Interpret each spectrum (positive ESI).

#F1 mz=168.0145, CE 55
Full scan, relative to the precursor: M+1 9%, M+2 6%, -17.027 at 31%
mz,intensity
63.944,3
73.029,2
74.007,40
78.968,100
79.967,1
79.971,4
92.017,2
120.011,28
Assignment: [M+H]+ of C4H9NO2S2, probably S-Methylthiocysteine, CSSCC(N)C(=O)O. Likely class: Carboxylic acids and derivatives. Estimated probability 0.72. tR 9.2 min.
Peaks:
74.007 C2H4NS+ (loss of C2H6O2S)
78.968 CH3S2+ (loss of C3H7NO2)
120.011 C3H6NO2S+ (loss of CH4S)
Candidates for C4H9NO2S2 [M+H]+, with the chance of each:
S-Methylthiocysteine, CSSCC(N)C(=O)O: 72%
something else: 28%

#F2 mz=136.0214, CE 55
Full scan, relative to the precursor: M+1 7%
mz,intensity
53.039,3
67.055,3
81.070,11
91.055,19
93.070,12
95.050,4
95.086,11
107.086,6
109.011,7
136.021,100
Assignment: Tentative composition C7H6NS+. tR 9.2 min.

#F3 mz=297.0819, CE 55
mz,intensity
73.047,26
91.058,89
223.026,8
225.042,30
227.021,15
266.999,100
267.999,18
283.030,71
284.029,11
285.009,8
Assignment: Likely siloxane background ion. Estimated probability 0.95. tR 9.2 min.

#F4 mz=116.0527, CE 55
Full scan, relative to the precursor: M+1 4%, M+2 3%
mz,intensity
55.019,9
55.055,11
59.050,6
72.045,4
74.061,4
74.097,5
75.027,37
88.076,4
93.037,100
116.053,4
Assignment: Tentative composition C5H10NS+. Some main peaks are unassigned, so the spectrum may be mixed. tR 9.3 min.

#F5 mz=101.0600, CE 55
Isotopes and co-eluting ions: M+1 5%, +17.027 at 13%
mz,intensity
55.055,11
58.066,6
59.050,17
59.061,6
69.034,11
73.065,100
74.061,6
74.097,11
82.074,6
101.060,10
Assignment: Tentative composition C5H9O2+. Estimated probability 0.70. tR 9.3 min.
Peaks:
55.055 C4H7+ (loss of CH2O2)
59.050 C3H7O+ (loss of C2H2O)
69.034 C4H5O+ (loss of CH4O)
73.065 C4H9O+ (loss of CO)
101.060 C5H9O2+ precursor
Candidates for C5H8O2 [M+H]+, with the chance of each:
Acetylacetone, CC(=O)CC(C)=O: 29%
something else: 71%

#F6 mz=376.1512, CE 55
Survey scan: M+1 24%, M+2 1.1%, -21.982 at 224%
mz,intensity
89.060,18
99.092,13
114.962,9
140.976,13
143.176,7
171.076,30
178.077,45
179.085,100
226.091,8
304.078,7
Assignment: Tentatively Fmoc-L-leucine, CC(C)CC(NC(=O)OCC1c2ccccc2-c2ccccc21)C(=O)O or a related isomer (C21H23NO4, [M+Na]+). Another ion of the same compound would help confirm this. Estimated probability 0.58. tR 9.4 min.
Peaks:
178.077 C14H10+•
179.085 C14H11+

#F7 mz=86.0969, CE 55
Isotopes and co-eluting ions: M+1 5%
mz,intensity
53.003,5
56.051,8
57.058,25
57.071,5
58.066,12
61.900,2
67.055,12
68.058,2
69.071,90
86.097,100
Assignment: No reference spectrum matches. No formula scored well. Precursor loses NH3 to 69.071, C2H4 to 58.066. tR 9.4 min.

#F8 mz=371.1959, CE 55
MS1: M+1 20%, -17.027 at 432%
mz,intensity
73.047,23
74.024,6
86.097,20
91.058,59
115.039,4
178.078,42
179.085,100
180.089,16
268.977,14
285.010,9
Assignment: Tentatively FMOC-L-Isoleucine, CCC(C)C(NC(=O)OCC1c2ccccc2-c2ccccc21)C(=O)O or a related isomer (C21H23NO4, [M+NH4]+). Estimated probability 0.59. tR 9.4 min.
Peaks:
74.024 C2H4NO2+
86.097 C5H12N+
178.078 C14H10+•
179.085 C14H11+
Candidates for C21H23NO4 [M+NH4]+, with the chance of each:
Fmoc-L-leucine, CC(C)CC(NC(=O)OCC1c2ccccc2-c2ccccc21)C(=O)O: 27%
FMOC-L-Isoleucine, CCC(C)C(NC(=O)OCC1c2ccccc2-c2ccccc21)C(=O)O: 12%
Fmoc-Nle-OH, CCCCC(NC(=O)OCC1c2ccccc2-c2ccccc21)C(=O)O: 4%
something else: 57%

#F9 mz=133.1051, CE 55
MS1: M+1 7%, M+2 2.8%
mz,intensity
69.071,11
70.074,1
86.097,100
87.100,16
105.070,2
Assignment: Likely formula C6H13NO2 ([M+H]+, ion C6H14NO2+). Likely class: Carboxylic acids and derivatives. What was isolated is the M+1 isotope of that ion. Estimated probability 0.74. tR 9.4 min.

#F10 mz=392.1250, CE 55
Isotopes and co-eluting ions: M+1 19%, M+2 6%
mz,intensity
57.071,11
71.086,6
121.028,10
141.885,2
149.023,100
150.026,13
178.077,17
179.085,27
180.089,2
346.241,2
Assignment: Tentatively FMOC-L-Isoleucine, CCC(C)C(NC(=O)OCC1c2ccccc2-c2ccccc21)C(=O)O or a related isomer (C21H23NO4, [M+K]+). Another ion of the same compound would help confirm this. Estimated probability 0.55. tR 9.5 min.
Peaks:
57.071 C4H9+
71.086 C5H11+
121.028 C7H5O2+
149.023 C8H5O3+
179.085 C14H11+

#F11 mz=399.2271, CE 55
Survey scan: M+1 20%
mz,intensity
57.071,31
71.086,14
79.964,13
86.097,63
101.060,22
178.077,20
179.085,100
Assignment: Tentatively Cc1ccc2c(c1)C(COC(=O)NC(CC(C)C)C(=O)O)c1cc(C)ccc1-2 or a related isomer (C23H27NO4, [M+NH4]+). Estimated probability 0.60. tR 9.5 min.
Peaks:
57.071 C4H9+
71.086 C5H11+
86.097 C5H12N+
101.060 C5H9O2+
178.077 C14H10+•
179.085 C14H11+

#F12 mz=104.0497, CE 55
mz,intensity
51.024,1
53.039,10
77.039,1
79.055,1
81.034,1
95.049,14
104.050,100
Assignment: Composition C7H6N+; not identified further. tR 9.5 min.

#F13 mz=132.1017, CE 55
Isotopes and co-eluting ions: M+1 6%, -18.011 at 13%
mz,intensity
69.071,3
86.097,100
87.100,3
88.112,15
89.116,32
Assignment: Likely formula C6H13NO2 ([M+H]+, ion C6H14NO2+). Likely class: Carboxylic acids and derivatives. Estimated probability 0.80. tR 9.5 min.
Peaks:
86.097 C5H12N+ (loss of CH2O2)
88.112 C5H14N+ (loss of CO2)
Candidates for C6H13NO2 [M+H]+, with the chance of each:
Leucine, CC(C)CC(N)C(=O)O: 30%
Norleucine, CCCCC(N)C(=O)O: 8%
something else: 62%

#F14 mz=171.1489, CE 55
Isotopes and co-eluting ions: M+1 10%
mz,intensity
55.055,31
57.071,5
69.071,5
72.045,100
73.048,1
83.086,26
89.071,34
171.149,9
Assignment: Likely formula C9H18N2O ([M+H]+, ion C9H19N2O+). Estimated probability 0.88. tR 9.6 min.
Peaks:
55.055 C4H7+
57.071 C4H9+
69.071 C5H9+
72.045 C3H6NO+ (loss of C6H13N)
83.086 C6H11+ (loss of C3H8N2O)
89.071 C3H9N2O+ (loss of C6H10)
171.149 C9H19N2O+ precursor
Candidates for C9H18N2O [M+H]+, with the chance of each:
3-Cyclohexyl-1,1-dimethylurea, CN(C)C(=O)NC1CCCCC1: 27%
something else: 73%

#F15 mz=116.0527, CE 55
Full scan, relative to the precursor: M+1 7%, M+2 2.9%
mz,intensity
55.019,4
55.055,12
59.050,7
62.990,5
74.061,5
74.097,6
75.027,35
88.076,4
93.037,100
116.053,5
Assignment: Tentative composition C5H10NS+. Some main peaks are unassigned, so the spectrum may be mixed. tR 9.6 min.

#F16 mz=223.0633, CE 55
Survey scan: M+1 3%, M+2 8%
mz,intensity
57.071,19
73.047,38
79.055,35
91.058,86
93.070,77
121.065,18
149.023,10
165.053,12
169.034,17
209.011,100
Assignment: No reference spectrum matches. No formula scored well. Low-mass fragments fit 121.065 C8H9O+, 93.070 C7H9+, 79.055 C6H7+. tR 9.6 min.

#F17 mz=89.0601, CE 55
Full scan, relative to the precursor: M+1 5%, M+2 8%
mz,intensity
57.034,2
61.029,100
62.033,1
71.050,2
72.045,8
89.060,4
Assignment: Likely formula C4H8O2 ([M+H]+, ion C4H9O2+). Estimated probability 0.76. tR 9.7 min.
Peaks:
61.029 C2H5O2+ (loss of C2H4)
89.060 C4H9O2+ precursor
Candidates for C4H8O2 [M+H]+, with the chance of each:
Ethyl acetate, CCOC(C)=O: 41%
2-methoxy-3-methyloxirane, COC1OC1C: 5%
2-methyloxetan-2-ol, CC1(O)CCO1: 4%
something else: 50%

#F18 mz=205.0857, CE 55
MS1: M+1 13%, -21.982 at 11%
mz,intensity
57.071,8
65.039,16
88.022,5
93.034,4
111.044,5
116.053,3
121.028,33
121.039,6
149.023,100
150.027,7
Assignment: Likely Monobutyl phthalate, CCCCOC(=O)c1ccccc1C(=O)O or a close isomer (C12H14O4, [M+H-H2O]+). Likely class: Benzene and substituted derivatives. Estimated probability 0.87. tR 9.7 min.
Peaks:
57.071 C4H9+
65.039 C5H5+
93.034 C6H5O+
111.044 C6H7O2+ (loss of C6H6O)
121.028 C7H5O2+ (loss of C5H8O)
149.023 C8H5O3+ (loss of C4H8)
Candidates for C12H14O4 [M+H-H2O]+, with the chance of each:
Monobutyl phthalate, CCCCOC(=O)c1ccccc1C(=O)O: 45%
something else: 55%

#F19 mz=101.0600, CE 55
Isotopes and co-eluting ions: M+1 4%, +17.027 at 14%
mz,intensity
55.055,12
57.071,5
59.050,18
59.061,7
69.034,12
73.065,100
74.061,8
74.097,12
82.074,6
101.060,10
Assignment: Tentative composition C5H9O2+. Estimated probability 0.70. tR 9.7 min.
Peaks:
55.055 C4H7+ (loss of CH2O2)
57.071 C4H9+ (loss of CO2)
59.050 C3H7O+ (loss of C2H2O)
69.034 C4H5O+ (loss of CH4O)
73.065 C4H9O+ (loss of CO)
101.060 C5H9O2+ precursor
Candidates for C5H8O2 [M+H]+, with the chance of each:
Acetylacetone, CC(=O)CC(C)=O: 28%
something else: 72%

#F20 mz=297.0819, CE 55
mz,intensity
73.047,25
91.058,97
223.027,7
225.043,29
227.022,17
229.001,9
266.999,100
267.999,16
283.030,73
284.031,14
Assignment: Likely siloxane background ion. Estimated probability 0.95. tR 9.8 min.

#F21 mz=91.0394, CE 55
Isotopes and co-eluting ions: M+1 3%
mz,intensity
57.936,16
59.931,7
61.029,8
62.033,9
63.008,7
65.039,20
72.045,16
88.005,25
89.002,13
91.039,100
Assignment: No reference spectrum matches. No formula scored well. Precursor loses C2H4 to 63.008, CH2O to 61.029. tR 9.8 min.

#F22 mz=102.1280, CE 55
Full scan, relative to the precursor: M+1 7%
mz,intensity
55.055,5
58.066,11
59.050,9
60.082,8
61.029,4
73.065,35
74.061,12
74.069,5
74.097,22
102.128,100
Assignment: Tentative composition C6H16N+. tR 9.8 min.

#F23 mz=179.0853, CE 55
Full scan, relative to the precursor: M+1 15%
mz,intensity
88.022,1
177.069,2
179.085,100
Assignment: Composition C14H11+; not identified further. tR 9.9 min.

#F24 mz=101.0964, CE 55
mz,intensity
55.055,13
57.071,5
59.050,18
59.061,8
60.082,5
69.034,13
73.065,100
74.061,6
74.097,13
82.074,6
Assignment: Tentative composition C6H13O+. Estimated probability 0.58. The spectrum may be mixed. tR 9.9 min.
Peaks:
55.055 C4H7+ (loss of C2H6O)
57.071 C4H9+ (loss of C2H4O)
59.050 C3H7O+ (loss of C3H6)
73.065 C4H9O+ (loss of C2H4)
Candidates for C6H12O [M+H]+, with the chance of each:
2-ethyl-2-methylcyclopropan-1-ol, CCC1(C)CC1O: 9%
2-Methylpentanal, CCCC(C)C=O: 8%
2-Hexanone, CCCCC(C)=O: 7%
1-ethoxy-2-methylcyclopropane, CCOC1CC1C: 5%
something else: 71%

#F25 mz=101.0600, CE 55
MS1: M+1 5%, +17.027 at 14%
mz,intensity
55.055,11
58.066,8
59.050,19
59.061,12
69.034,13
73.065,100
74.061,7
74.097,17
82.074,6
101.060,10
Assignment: Tentative composition C5H9O2+. Estimated probability 0.70. tR 10.2 min.
Peaks:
55.055 C4H7+ (loss of CH2O2)
59.050 C3H7O+ (loss of C2H2O)
69.034 C4H5O+ (loss of CH4O)
73.065 C4H9O+ (loss of CO)
101.060 C5H9O2+ precursor
Candidates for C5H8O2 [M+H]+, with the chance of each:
Acetylacetone, CC(=O)CC(C)=O: 29%
something else: 71%

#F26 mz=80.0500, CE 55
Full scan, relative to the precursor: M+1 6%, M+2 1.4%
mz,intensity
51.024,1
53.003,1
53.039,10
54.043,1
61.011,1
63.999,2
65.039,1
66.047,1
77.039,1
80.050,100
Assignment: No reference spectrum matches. No formula scored well. Precursor loses HCN to 53.039. tR 10.3 min.

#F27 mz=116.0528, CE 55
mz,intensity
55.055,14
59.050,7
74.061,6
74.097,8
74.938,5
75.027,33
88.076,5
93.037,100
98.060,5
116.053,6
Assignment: Tentative composition C5H10NS+. Some main peaks are unassigned, so the spectrum may be mixed. The spectrum may be mixed. tR 10.3 min.

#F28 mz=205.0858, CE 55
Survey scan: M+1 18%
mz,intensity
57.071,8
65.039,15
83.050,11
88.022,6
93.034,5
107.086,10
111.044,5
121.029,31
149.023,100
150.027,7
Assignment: Likely Monobutyl phthalate, CCCCOC(=O)c1ccccc1C(=O)O or a close isomer (C12H14O4, [M+H-H2O]+). Likely class: Benzene and substituted derivatives. Estimated probability 0.87. tR 10.3 min.
Peaks:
57.071 C4H9+
65.039 C5H5+
83.050 C5H7O+
93.034 C6H5O+
107.086 C8H11+ (loss of C4H2O3)
111.044 C6H7O2+ (loss of C6H6O)
121.029 C7H5O2+ (loss of C5H8O)
149.023 C8H5O3+ (loss of C4H8)
Candidates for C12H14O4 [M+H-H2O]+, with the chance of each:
Monobutyl phthalate, CCCCOC(=O)c1ccccc1C(=O)O: 45%
something else: 55%

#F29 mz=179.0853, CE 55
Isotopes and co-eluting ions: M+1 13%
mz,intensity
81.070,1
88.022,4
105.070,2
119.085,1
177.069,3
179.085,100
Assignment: Composition C14H11+; not identified further. tR 10.3 min.

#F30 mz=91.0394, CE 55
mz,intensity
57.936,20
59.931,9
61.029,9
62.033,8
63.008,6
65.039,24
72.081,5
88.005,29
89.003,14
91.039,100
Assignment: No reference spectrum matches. No formula scored well. Precursor loses C2H4 to 63.008, CH2O to 61.029. tR 10.4 min.

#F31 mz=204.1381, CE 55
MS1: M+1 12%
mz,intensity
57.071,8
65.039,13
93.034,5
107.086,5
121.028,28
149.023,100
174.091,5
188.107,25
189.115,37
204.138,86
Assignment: Tentative composition C13H18NO+. tR 10.4 min.

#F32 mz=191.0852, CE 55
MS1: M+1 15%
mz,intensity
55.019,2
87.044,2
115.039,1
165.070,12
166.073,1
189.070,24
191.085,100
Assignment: Composition C15H11+; not identified further. tR 10.5 min.

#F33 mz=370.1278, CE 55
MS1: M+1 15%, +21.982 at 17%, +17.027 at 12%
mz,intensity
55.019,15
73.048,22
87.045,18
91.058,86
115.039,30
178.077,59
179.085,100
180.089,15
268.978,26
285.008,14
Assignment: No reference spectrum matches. No formula scored well. Low-mass fragments fit 115.039 C5H7O3+, 87.045 C4H7O2+. tR 10.6 min.

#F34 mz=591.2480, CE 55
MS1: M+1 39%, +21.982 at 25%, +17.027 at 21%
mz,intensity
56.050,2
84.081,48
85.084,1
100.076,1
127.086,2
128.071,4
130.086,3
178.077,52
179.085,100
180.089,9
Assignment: Likely formula C36H34N2O6 ([M+H]+, ion C36H35N2O6+). Likely class: Fluorenes. Estimated probability 0.87. tR 10.6 min.
Peaks:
84.081 C5H10N+
178.077 C14H10+•
179.085 C14H11+
Candidates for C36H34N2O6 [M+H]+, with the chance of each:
Fmoc-Lys(Fmoc)-OH, O=C(NCCCCC(NC(=O)OCC1c2ccccc2-c2ccccc21)C(=O)O)OCC1c2ccccc2-c2ccccc21: 50%
CC(CCCNC(=O)OCC1c2ccccc2-c2ccccc21)(NC(=O)OCC1c2ccccc2-c2ccccc21)C(=O)O: 8%
NCCCCC(NC(=O)OCC1c2ccccc2-c2ccccc21)C(=O)OC(=O)OCC1c2ccccc2-c2ccccc21: 4%
NCCCCC(C(=O)O)N(C(=O)OCC1c2ccccc2-c2ccccc21)C(=O)OCC1c2ccccc2-c2ccccc21: 4%
something else: 34%

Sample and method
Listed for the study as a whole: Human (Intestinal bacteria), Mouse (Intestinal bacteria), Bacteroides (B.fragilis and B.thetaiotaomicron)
Mass spectrometer: Thermo Q-Exactive HF
Run details: method: Fmoc-derivatization-LC-HRMS; treatment: 13C-labelled inulin tracer; material: microbial cells; time: 24 h; sample source: Human feces
Dataset: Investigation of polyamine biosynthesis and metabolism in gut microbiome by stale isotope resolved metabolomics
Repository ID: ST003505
